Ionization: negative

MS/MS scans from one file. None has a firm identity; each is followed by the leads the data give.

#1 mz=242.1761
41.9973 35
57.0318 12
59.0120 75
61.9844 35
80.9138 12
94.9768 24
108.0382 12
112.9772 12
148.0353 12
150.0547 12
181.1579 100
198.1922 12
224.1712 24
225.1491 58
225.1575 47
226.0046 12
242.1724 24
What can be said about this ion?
Ion formula probably C13H24NO3-.

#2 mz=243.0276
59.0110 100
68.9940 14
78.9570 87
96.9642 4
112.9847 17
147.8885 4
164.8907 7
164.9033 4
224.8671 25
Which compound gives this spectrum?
Ion formula probably C6H12O8P-. Much of the strong signal is not assigned to this ion.

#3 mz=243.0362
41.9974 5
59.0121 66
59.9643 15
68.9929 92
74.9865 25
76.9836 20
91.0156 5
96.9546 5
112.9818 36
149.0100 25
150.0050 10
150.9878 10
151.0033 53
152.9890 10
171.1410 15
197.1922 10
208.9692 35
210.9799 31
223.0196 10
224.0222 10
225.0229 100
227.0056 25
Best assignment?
Neutral losses: H2O to 225.0229. Fragments with one fitting formula: 59.0121 C2H3O2-. Formula: undetermined. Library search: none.

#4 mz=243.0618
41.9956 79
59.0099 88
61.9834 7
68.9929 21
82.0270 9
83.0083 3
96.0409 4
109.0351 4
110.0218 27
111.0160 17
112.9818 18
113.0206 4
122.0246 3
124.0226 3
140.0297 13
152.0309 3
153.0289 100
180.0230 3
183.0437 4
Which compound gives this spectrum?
[M-H]- of C9H12N2O6; best candidate, uncertain: Pseudouridine, O=c1[nH]cc(C2OC(CO)C(O)C2O)c(=O)[nH]1. Much of the strong signal is not assigned to this ion.
